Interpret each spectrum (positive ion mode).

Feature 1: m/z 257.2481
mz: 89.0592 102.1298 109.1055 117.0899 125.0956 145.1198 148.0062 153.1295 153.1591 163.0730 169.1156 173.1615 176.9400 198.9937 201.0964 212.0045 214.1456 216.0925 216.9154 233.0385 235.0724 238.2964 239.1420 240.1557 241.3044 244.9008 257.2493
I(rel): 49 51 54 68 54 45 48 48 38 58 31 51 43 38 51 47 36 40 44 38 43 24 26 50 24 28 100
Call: Best ion formula, uncertain: C16H33O2+. Some main peaks are unassigned, so the spectrum may be mixed. It comes off at 0.9 min.

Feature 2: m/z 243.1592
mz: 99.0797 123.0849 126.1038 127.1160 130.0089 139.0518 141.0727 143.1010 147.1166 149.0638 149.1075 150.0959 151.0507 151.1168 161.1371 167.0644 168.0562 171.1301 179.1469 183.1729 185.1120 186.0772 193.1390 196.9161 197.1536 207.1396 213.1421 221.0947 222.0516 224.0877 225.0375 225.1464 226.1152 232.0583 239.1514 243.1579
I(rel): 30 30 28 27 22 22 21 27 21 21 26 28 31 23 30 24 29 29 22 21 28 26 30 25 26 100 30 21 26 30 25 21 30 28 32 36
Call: Best ion formula, uncertain: C13H23O4+. Some main peaks are unassigned, so the spectrum may be mixed. It comes off at 2.5 min.

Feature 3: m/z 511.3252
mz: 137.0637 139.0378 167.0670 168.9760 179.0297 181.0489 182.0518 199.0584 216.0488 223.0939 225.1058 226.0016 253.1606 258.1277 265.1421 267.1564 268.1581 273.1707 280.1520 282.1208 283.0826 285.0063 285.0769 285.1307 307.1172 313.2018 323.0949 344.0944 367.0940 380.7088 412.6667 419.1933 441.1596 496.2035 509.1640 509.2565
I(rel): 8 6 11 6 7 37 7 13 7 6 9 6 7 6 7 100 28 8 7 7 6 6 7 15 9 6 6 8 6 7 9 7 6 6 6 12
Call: Composition C26H48NaO8+; not identified further. This scan alone may not settle the call. It comes off at 3.0 min.
Peaks:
167.0670 C7H12NaO3+
179.0297 C7H8NaO4+
253.1606 C18H21O+
273.1707 C14H25O5+

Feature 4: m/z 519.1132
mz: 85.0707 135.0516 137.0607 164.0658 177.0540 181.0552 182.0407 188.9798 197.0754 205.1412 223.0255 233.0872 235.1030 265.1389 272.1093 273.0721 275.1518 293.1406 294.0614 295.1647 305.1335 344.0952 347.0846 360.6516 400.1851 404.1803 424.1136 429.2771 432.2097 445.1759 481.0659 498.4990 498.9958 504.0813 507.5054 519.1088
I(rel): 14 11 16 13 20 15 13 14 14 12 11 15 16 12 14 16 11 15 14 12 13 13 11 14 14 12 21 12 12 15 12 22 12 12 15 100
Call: Composition C22H24NaO13+; not identified further. This ion alone may not settle the call. It comes off at 3.0 min.

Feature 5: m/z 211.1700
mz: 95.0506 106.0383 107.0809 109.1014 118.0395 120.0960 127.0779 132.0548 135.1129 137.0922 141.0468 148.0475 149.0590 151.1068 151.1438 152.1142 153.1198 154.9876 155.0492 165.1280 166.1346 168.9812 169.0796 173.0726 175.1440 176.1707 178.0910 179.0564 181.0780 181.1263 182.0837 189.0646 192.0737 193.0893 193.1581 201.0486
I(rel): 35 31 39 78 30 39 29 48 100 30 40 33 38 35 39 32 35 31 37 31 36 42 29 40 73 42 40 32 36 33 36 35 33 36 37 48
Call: Best ion formula, uncertain: C13H23O2+. May be an in-source fragment. Some main peaks are unassigned, so the spectrum may be mixed. It comes off at 3.2 min.

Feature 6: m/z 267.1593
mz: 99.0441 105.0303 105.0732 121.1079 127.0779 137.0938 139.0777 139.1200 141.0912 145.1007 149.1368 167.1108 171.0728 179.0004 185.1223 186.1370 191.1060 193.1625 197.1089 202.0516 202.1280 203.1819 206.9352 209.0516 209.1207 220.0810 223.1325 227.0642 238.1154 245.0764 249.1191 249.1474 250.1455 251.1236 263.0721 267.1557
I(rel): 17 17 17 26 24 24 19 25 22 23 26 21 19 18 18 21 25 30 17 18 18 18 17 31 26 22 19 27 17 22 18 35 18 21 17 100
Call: Best ion formula, uncertain: C15H23O4+. Some main peaks are unassigned, so the spectrum may be mixed. It comes off at 3.2 min.

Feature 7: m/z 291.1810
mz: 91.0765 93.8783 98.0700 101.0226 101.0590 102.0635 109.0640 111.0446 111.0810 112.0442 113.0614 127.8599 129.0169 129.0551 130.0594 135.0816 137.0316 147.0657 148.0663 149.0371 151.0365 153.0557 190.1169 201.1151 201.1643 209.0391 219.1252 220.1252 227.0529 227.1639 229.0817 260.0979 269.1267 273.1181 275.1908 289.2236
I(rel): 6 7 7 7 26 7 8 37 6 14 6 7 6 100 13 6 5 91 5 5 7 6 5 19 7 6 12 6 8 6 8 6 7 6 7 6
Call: C14H27O6+; most likely C14H26O6 as [M+H]+. No structure assigned. It comes off at 3.3 min.
Peaks:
91.0765 C4H11O2+
101.0226 C4H5O3+
101.0590 C5H9O2+
109.0640 C7H9O+
111.0446 C6H7O2+
111.0810 C7H11O+
113.0614 C6H9O2+
129.0169 C5H5O4+
129.0551 C6H9O3+
135.0816 C9H11O+
147.0657 C6H11O4+
153.0557 C8H9O3+
227.1639 C13H23O3+

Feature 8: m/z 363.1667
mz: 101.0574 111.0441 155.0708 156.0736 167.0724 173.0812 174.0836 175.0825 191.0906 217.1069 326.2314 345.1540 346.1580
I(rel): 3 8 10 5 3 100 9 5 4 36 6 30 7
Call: [M+H]+ of C16H26O9; best candidate, uncertain: O=C(O)CCCCC(=O)OCCOCCOC(=O)CCCCC(=O)O. Likely class: Carboxylic acids and derivatives. It comes off at 3.4 min.
Peaks:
111.0441 C6H7O2+
155.0708 C8H11O3+
173.0812 C8H13O4+
191.0906 C8H15O5+
217.1069 C10H17O5+
345.1540 C16H25O8+
Ranked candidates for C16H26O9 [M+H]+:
O=C(O)CCCCC(=O)OCCOCCOC(=O)CCCCC(=O)O 53%
other 47%

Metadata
Organism or sample type: Homo sapiens
MS platform: maXis
Study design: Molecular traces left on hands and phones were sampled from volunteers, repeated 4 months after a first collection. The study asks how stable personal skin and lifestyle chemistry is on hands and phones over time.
Method: maXis Impact, ESI positive
Time: 4 months after first collection (Time2)
Material: phone surface swab
Extract: ethanol-water (1:1)
Study: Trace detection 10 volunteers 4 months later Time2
